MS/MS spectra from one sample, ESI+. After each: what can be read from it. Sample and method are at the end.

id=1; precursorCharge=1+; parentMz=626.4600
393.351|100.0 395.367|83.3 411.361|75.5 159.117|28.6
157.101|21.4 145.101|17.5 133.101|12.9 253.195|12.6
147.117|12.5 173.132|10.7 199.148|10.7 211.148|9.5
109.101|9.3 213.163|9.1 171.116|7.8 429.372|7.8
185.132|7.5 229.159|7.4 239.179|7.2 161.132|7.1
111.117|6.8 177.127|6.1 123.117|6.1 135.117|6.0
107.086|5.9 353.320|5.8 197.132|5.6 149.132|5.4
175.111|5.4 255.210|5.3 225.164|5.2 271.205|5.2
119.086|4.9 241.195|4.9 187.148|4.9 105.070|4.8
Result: Small ions: 173.132 C13H17+, 171.116 C13H15+, 161.132 C12H17+, 159.117 C12H15+, 157.101 C12H13+, 149.132 C11H17+, 147.117 C11H15+, 145.101 C11H13+, 135.117 C10H15+, 133.101 C10H13+, 123.117 C9H15+, 111.117 C8H15+, 109.101 C8H13+, 107.086 C8H11+. No formula scored well. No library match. Eluted at 6.5 min.

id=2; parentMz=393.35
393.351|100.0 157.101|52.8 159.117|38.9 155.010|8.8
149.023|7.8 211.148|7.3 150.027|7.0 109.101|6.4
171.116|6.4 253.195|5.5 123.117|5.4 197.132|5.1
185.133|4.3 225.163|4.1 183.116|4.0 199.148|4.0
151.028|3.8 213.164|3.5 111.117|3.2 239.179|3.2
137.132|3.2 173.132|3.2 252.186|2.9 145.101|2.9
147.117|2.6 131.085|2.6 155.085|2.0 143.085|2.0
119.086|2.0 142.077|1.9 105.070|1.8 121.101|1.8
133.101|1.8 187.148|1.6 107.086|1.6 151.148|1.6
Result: Small ions: 173.132 C13H17+, 171.116 C13H15+, 159.117 C12H15+, 157.101 C12H13+, 145.101 C11H13+, 137.132 C10H17+, 123.117 C9H15+, 111.117 C8H15+, 109.101 C8H13+. No formula scored well. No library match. Eluted at 6.5 min.

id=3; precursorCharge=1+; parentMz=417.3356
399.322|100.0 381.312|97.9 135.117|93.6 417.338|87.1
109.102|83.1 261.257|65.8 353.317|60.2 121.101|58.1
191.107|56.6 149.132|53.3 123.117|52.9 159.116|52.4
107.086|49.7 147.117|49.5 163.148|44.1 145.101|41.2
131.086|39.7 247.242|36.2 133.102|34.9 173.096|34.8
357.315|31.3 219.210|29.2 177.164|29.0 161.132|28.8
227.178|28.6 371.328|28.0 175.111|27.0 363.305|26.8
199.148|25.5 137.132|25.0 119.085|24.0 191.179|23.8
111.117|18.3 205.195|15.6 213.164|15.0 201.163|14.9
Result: Small ions: 163.148 C12H19+, 161.132 C12H17+, 159.116 C12H15+, 149.132 C11H17+, 147.117 C11H15+, 145.101 C11H13+, 137.132 C10H17+, 135.117 C10H15+, 133.102 C10H13+, 131.086 C10H11+, 123.117 C9H15+, 119.085 C9H11+, 111.117 C8H15+, 109.102 C8H13+, 107.086 C8H11+. No formula scored well. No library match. Eluted at 6.5 min.

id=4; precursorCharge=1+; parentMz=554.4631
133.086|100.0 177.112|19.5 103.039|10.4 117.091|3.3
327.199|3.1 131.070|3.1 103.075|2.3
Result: Small ions: 133.086 C6H13O3+, 103.039 C4H7O3+. Often a marker: 133.086 (polyethylene glycol unit); isomers are possible. No formula scored well. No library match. Eluted at 6.5 min.

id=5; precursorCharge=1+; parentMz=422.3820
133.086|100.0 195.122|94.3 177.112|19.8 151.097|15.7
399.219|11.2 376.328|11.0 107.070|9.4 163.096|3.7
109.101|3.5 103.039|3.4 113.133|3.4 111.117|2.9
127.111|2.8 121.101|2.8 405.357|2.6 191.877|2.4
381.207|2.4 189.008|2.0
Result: Small ions: 133.086 C6H13O3+, 107.070 C4H11O3+. Often a marker: 133.086 (polyethylene glycol unit); isomers are possible. No formula scored well. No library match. Eluted at 6.5 min.

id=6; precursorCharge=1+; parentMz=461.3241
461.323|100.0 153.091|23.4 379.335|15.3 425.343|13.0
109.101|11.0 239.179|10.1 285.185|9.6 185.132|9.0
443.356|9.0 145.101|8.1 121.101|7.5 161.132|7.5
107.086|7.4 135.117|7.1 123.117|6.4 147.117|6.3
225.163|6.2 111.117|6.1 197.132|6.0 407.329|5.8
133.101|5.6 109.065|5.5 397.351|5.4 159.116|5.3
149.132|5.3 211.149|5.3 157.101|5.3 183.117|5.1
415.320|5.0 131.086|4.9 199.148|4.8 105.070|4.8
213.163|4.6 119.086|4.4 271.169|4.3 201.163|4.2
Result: Small ions: 161.132 C12H17+, 159.116 C12H15+, 157.101 C12H13+, 149.132 C11H17+, 147.117 C11H15+, 145.101 C11H13+, 135.117 C10H15+, 133.101 C10H13+, 131.086 C10H11+, 123.117 C9H15+, 119.086 C9H11+, 111.117 C8H15+, 109.101 C8H13+, 109.065 C7H9O+, 107.086 C8H11+, 105.070 C8H9+. No formula scored well. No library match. Eluted at 6.5 min.

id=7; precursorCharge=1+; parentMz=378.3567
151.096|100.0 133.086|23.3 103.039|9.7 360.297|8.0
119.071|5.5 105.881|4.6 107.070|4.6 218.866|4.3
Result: Small ions: 151.096 C6H15O4+, 133.086 C6H13O3+, 119.071 C5H11O3+, 103.039 C4H7O3+. Often a marker: 133.086 (polyethylene glycol unit); isomers are possible. No formula scored well. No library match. Eluted at 6.5 min.

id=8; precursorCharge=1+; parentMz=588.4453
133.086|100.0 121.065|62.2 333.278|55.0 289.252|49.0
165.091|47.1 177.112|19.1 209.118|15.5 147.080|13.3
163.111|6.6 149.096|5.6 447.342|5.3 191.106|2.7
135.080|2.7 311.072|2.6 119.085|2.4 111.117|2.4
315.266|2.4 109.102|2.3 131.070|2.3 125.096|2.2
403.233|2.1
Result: Small ions: 149.096 C10H13O+, 133.086 C6H13O3+, 121.065 C8H9O+. Often a marker: 133.086 (polyethylene glycol unit); isomers are possible. No formula scored well. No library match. Eluted at 6.5 min.

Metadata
The study covers: Homo sapiens, Felis catus
Acquired on: qExactive
Method: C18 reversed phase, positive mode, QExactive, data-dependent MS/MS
Extract: 70% methanol swab extract
Dataset: Fermentation Festival Samples GNPS
